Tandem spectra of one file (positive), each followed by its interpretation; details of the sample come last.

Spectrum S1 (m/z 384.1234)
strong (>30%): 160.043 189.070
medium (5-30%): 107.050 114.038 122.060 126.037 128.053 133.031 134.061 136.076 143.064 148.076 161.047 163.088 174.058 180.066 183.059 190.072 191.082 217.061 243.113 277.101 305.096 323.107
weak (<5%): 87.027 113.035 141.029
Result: Fragments: 323.107 C15H19N2O4S+, 160.043 C6H10NO2S+, 114.038 C5H8NS+, 107.050 C7H7O+. Tentatively amoxicilloic acid, CC1(C)SC(C(NC(=O)C(N)c2ccc(O)cc2)C(=O)O)NC1C(=O)O or a related isomer (C16H21N3O6S, [M+H]+). (p = 0.59). Retention 2.0 min.
Possible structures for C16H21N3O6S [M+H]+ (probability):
amoxicilloic acid, CC1(C)SC(C(NC(=O)C(N)c2ccc(O)cc2)C(=O)O)NC1C(=O)O: 59%
not listed: 41%

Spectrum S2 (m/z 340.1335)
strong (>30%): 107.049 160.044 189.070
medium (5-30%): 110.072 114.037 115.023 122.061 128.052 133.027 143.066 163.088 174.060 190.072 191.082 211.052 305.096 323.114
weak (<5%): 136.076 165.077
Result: Neutral losses: H2O + NH3 to 305.096. Peaks explained: 189.070 C7H13N2O2S+, 163.088 C9H11N2O+, 160.044 C6H10NO2S+, 107.049 C7H7O+. [M+H]+ of C15H21N3O4S; best candidate, uncertain: CC1(C)SC(CNC(=O)C(N)c2ccc(O)cc2)NC1C(=O)O. Likely class: Carboxylic acids and derivatives. (p = 0.61). Retention 1.4 min.
Possible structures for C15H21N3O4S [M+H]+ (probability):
CC1(C)SC(CNC(=O)C(N)c2ccc(O)cc2)NC1C(=O)O: 61%
not listed: 39%

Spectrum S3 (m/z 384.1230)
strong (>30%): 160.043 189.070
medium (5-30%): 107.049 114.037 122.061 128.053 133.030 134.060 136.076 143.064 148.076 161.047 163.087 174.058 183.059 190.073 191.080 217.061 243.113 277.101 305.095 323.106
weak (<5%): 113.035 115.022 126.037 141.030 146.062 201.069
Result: Fragment formulas: 323.106 C15H19N2O4S+, 243.113 C14H15N2O2+, 217.061 C11H9N2O3+, 160.043 C6H10NO2S+, 114.037 C5H8NS+, 107.049 C7H7O+. Tentatively amoxicilloic acid, CC1(C)SC(C(NC(=O)C(N)c2ccc(O)cc2)C(=O)O)NC1C(=O)O or a related isomer (C16H21N3O6S, [M+H]+). (p = 0.59). Retention 1.3 min.
Possible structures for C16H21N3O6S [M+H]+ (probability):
amoxicilloic acid, CC1(C)SC(C(NC(=O)C(N)c2ccc(O)cc2)C(=O)O)NC1C(=O)O: 59%
not listed: 41%

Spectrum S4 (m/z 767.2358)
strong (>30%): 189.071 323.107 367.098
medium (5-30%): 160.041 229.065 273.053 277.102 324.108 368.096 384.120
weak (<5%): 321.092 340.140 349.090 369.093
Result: Best ion formula, uncertain: C32H43N6O12S2+. Likely class: Carboxylic acids and derivatives. (p = 0.90). Retention 1.4 min.
Possible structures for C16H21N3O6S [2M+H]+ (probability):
amoxicilloic acid, CC1(C)SC(C(NC(=O)C(N)c2ccc(O)cc2)C(=O)O)NC1C(=O)O: 30%
CC(C)(S)C(N=CC(NC(=O)C(N)c1ccc(O)cc1)C(=O)O)C(=O)O: 6%
not listed: 64%

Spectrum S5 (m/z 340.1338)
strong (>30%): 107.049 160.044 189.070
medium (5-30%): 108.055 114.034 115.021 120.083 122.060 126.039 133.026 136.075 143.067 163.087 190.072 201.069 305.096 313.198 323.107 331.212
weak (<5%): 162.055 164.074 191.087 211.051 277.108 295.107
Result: Neutral losses: NH3 to 323.107. [M+H]+ of C15H21N3O4S; best candidate, uncertain: CC1(C)SC(CNC(=O)C(N)c2ccc(O)cc2)NC1C(=O)O. Likely class: Carboxylic acids and derivatives. (p = 0.61). Retention 2.0 min.
Possible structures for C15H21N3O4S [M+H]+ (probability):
CC1(C)SC(CNC(=O)C(N)c2ccc(O)cc2)NC1C(=O)O: 61%
not listed: 39%

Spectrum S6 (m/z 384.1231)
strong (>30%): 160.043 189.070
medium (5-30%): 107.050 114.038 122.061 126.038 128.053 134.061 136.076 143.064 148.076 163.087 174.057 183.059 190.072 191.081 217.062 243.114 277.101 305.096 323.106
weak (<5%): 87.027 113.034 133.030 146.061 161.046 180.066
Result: Main product ions: 323.106 C15H19N2O4S+, 217.062 C11H9N2O3+, 191.081 C10H11N2O2+, 160.043 C6H10NO2S+, 114.038 C5H8NS+, 107.050 C7H7O+. Tentatively amoxicilloic acid, CC1(C)SC(C(NC(=O)C(N)c2ccc(O)cc2)C(=O)O)NC1C(=O)O or a related isomer (C16H21N3O6S, [M+H]+). (p = 0.59). Retention 1.5 min.
Possible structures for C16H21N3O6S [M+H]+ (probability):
amoxicilloic acid, CC1(C)SC(C(NC(=O)C(N)c2ccc(O)cc2)C(=O)O)NC1C(=O)O: 59%
not listed: 41%

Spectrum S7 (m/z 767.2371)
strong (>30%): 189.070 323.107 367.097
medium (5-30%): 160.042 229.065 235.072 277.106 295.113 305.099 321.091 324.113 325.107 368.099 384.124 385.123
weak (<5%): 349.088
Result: Best ion formula, uncertain: C32H43N6O12S2+. Likely class: Carboxylic acids and derivatives. (p = 0.90). Retention 1.4 min.
Possible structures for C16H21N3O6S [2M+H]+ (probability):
amoxicilloic acid, CC1(C)SC(C(NC(=O)C(N)c2ccc(O)cc2)C(=O)O)NC1C(=O)O: 30%
CC(C)(S)C(N=CC(NC(=O)C(N)c1ccc(O)cc1)C(=O)O)C(=O)O: 6%
not listed: 64%

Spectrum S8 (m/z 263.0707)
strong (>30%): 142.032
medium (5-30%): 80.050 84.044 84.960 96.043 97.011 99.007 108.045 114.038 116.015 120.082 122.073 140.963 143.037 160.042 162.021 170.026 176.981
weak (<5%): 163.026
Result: Peaks explained: 142.032 C6H8NOS+, 114.038 C5H8NS+. Ion C9H15N2O5S+, likely [M+H]+ of C9H14N2O5S; structure open. Likely class: Carboxylic acids and derivatives. (p = 0.75). Retention 1.4 min.

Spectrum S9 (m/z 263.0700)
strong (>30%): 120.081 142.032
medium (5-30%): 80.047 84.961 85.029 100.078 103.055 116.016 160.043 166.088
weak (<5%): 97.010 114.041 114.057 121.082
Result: Ion C9H15N2O5S+, likely [M+H]+ of C9H14N2O5S; structure open. Likely class: Carboxylic acids and derivatives. A better scan would help confirm this. (p = 0.70). Retention 1.2 min.

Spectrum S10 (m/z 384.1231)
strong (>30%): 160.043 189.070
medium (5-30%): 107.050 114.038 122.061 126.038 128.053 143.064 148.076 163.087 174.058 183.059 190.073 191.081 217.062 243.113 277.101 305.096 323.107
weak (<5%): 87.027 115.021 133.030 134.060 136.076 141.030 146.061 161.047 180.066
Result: Main product ions: 323.107 C15H19N2O4S+, 160.043 C6H10NO2S+, 114.038 C5H8NS+, 107.050 C7H7O+. Tentatively amoxicilloic acid, CC1(C)SC(C(NC(=O)C(N)c2ccc(O)cc2)C(=O)O)NC1C(=O)O or a related isomer (C16H21N3O6S, [M+H]+). (p = 0.59). Retention 1.5 min.
Possible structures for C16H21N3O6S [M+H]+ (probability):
amoxicilloic acid, CC1(C)SC(C(NC(=O)C(N)c2ccc(O)cc2)C(=O)O)NC1C(=O)O: 59%
not listed: 41%

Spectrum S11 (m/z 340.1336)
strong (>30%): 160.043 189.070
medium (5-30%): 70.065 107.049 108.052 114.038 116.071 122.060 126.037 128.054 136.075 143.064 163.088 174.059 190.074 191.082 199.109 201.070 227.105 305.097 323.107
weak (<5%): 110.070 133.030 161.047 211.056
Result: Neutral losses: NH3 to 323.107. Fragments: 189.070 C7H13N2O2S+, 160.043 C6H10NO2S+, 107.049 C7H7O+. [M+H]+ of C15H21N3O4S; best candidate, uncertain: CC1(C)SC(CNC(=O)C(N)c2ccc(O)cc2)NC1C(=O)O. Likely class: Carboxylic acids and derivatives. (p = 0.61). Retention 2.8 min.
Possible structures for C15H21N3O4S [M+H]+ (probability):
CC1(C)SC(CNC(=O)C(N)c2ccc(O)cc2)NC1C(=O)O: 61%
not listed: 39%

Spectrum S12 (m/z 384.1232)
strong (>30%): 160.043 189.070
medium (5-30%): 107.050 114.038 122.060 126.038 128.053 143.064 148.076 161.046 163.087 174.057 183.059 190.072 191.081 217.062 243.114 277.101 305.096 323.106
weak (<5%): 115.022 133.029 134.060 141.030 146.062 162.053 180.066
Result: Main product ions: 160.043 C6H10NO2S+, 107.050 C7H7O+. Tentatively amoxicilloic acid, CC1(C)SC(C(NC(=O)C(N)c2ccc(O)cc2)C(=O)O)NC1C(=O)O or a related isomer (C16H21N3O6S, [M+H]+). (p = 0.59). Retention 1.3 min.
Possible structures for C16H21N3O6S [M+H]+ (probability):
amoxicilloic acid, CC1(C)SC(C(NC(=O)C(N)c2ccc(O)cc2)C(=O)O)NC1C(=O)O: 59%
not listed: 41%

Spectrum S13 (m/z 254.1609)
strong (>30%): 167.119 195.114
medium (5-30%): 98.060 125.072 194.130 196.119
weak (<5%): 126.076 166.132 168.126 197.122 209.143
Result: Assigned ions: 195.114 C10H15N2O2+, 167.119 C9H15N2O+. Tentatively Verpacamide A, NC(N)=NCCCC1NC(=O)C2CCCN2C1=O or a related isomer (C11H19N5O2, [M+H]+). Likely class: Carboxylic acids and derivatives. (p = 0.51). Retention 1.8 min.
Possible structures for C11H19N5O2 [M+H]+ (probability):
Verpacamide A, NC(N)=NCCCC1NC(=O)C2CCCN2C1=O: 39%
not listed: 61%

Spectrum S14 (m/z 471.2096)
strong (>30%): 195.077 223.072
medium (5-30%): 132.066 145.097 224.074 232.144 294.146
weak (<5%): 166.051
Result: By mass alone: 145.097 C6H13N2O2+, 132.066 C5H10NO3+. Retention 2.7 min.

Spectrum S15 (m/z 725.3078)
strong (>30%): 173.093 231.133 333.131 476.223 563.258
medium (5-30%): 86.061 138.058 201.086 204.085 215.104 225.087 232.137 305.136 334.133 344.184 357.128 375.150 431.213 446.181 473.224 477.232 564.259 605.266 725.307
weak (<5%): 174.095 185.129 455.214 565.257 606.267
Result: Neutral losses: C6H10O5 to 563.258. Assigned ions: 344.184 C15H26N3O6+, 231.133 C10H19N2O4+, 225.087 C10H13N2O4+, 215.104 C9H15N2O4+, 173.093 C7H13N2O3+, 86.061 C4H8NO+. Best ion formula, uncertain: C29H49N4O17+. (p = 0.71). Retention 2.7 min.

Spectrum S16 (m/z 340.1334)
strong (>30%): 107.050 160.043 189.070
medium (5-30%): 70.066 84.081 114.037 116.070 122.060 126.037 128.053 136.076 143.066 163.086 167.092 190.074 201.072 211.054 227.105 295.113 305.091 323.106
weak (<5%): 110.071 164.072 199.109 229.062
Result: Neutral losses: NH3 to 323.106. Main product ions: 323.106 C15H19N2O4S+, 227.105 C10H15N2O4+, 189.070 C7H13N2O2S+, 160.043 C6H10NO2S+, 114.037 C5H8NS+, 107.050 C7H7O+. [M+H]+ of C15H21N3O4S; best candidate, uncertain: CC1(C)SC(CNC(=O)C(N)c2ccc(O)cc2)NC1C(=O)O. Likely class: Carboxylic acids and derivatives. (p = 0.60). Retention 2.7 min.
Possible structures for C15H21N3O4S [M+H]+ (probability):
CC1(C)SC(CNC(=O)C(N)c2ccc(O)cc2)NC1C(=O)O: 60%
not listed: 40%

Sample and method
Sample origin: Acinonyx jubatus
MS platform: maXis
Study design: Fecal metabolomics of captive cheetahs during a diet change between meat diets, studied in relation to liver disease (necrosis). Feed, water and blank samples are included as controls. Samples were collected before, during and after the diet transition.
Treatment: original diet (Special Beef)
Health: healthy
Material: feces
Method: C18 positive ESI maXis
Study: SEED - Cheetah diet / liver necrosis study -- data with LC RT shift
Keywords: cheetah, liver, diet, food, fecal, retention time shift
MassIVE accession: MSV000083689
